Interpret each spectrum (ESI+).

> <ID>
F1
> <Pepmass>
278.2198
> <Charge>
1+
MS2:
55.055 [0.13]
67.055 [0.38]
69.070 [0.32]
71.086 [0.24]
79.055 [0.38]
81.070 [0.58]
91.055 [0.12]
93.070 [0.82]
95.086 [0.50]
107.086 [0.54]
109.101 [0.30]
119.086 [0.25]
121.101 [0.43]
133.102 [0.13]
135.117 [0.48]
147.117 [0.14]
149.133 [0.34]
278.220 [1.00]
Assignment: Ion C18H29O2+, likely [M+H-H2O]+ of C18H30O3; structure open. What was isolated is the M+1 isotope of that ion. Observed at 4.4 min.

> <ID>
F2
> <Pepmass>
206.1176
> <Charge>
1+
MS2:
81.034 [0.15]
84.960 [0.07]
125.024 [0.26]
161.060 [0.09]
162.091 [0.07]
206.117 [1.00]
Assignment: Ion C12H16NO2+, likely [M+H]+ of C12H15NO2; structure open. Observed at 0.8 min.

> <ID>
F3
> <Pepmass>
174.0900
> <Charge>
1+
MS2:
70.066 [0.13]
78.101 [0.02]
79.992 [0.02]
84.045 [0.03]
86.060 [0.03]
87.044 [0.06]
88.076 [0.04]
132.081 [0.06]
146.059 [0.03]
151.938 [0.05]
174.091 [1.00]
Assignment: Precursor loses C2H4 to 146.059. Fragments with one fitting formula: 132.081 C9H10N+, 86.060 C4H8NO+, 84.045 C4H6NO+, 70.066 C4H8N+. Observed at 0.6 min.

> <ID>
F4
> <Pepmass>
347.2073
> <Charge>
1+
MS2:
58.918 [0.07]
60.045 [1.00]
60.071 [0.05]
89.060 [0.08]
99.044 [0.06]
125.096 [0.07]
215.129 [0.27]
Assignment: Fragments with one fitting formula: 99.044 C5H7O2+, 89.060 C4H9O2+, 60.045 C2H6NO+. Ranked ion formulas (unconfirmed): C18H27N4O3+, score 0.15. Observed at 3.8 min.

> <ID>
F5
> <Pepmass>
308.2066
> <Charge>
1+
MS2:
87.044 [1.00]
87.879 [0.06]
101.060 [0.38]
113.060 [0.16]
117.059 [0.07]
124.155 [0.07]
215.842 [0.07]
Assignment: Tentative composition C14H30NO6+. Observed at 3.1 min.
Assigned peaks: 87.044 = C4H7O2+; 101.060 = C5H9O2+; 113.060 = C6H9O2+

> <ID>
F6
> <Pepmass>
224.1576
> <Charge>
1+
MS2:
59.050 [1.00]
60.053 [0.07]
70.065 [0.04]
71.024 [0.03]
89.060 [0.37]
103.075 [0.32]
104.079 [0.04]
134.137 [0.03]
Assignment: [M+H]+ of C10H22O5; a weak lead is Tetraglyme, COCCOCCOCCOCCOC or something close to it. Likely class: Organooxygen compounds. What was isolated is the M+1 isotope of that ion. Observed at 2.0 min.

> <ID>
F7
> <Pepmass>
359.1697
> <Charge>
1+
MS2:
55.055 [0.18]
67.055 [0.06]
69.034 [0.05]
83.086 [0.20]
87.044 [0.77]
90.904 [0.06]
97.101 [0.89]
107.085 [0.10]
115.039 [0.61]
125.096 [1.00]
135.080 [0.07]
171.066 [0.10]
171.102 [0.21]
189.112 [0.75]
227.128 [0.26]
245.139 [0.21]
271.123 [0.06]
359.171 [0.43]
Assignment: Tentative composition C17H27O8+. Observed at 3.7 min.
Assigned peaks: 55.055 = C4H7+; 67.055 = C5H7+; 69.034 = C4H5O+; 83.086 = C6H11+; 87.044 = C4H7O2+; 97.101 = C7H13+; 107.085 = C8H11+; 115.039 = C5H7O3+; 125.096 = C8H13O+; 135.080 = C9H11O+; 171.066 = C8H11O4+; 171.102 = C9H15O3+; 189.112 = C9H17O4+; 227.128 = C12H19O4+; 245.139 = C12H21O5+; 359.171 = C17H27O8+ (precursor)

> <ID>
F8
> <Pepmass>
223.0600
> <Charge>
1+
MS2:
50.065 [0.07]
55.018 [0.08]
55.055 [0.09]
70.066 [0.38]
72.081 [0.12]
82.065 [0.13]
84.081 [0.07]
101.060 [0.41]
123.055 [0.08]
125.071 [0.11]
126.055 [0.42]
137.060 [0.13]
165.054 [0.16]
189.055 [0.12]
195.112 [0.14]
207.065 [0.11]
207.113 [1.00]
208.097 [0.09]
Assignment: Precursor loses C3H2O3 to 137.060. Fragments with one fitting formula: 101.060 C5H9O2+, 72.081 C4H10N+, 70.066 C4H8N+, 55.055 C4H7+, 55.018 C3H3O+. Observed at 0.7 min.

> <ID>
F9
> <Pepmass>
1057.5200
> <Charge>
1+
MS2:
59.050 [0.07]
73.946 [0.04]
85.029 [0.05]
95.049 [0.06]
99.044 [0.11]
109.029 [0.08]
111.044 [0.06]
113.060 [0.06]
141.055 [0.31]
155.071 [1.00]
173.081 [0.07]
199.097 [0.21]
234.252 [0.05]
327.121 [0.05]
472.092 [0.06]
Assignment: Fragments with one fitting formula: 155.071 C8H11O3+, 141.055 C7H9O3+, 113.060 C6H9O2+, 109.029 C6H5O2+, 99.044 C5H7O2+, 95.049 C6H7O+, 59.050 C3H7O+. Observed at 5.4 min.

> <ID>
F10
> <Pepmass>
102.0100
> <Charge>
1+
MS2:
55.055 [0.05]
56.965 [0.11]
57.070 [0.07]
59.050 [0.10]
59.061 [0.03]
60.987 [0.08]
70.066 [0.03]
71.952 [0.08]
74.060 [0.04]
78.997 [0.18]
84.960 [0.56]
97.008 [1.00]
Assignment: Probably not a sample metabolite as such: calcium adduct ion, CaCH6N2O+. Observed at 0.9 min.

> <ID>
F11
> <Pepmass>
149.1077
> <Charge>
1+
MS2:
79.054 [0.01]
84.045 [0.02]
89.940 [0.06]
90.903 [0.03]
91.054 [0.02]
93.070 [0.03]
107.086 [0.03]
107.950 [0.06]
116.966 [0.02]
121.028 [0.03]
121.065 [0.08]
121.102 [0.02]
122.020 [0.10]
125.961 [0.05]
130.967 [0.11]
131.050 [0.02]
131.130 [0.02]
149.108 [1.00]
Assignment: Fragments with one fitting formula: 121.102 C9H13+, 107.086 C8H11+, 93.070 C7H9+, 91.054 C7H7+, 79.054 C6H7+. Observed at 2.6 min.

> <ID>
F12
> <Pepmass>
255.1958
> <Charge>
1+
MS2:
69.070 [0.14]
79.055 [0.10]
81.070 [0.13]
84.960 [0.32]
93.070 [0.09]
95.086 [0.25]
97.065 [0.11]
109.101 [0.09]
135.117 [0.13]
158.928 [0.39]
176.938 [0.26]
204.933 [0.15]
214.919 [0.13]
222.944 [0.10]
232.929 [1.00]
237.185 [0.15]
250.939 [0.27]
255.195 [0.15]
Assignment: Ion formula C15H27O3+; adduct and structure open. A better scan would help confirm this. Some main peaks are unassigned, so the spectrum may be mixed. Observed at 4.5 min.

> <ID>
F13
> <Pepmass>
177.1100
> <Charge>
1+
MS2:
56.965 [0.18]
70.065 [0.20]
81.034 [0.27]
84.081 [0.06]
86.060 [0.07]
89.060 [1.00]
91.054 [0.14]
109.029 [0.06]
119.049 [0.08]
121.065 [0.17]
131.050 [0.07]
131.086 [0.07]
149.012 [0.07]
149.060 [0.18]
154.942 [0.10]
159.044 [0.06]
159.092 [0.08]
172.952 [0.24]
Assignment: Possibly a dimer of the ion at 89.060. Fragments with one fitting formula: 84.081 C5H10N+, 70.065 C4H8N+. Observed at 0.5 min.

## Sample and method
Organism: Homo sapiens
Mass spectrometer: Q Exactive
Study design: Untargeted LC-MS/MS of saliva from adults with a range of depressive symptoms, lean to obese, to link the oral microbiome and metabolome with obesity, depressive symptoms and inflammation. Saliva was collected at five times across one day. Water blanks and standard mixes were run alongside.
Time: 10:00 h
Material: saliva
Extract: 80% methanol
Study: SEED - Saliva Dataset
MassIVE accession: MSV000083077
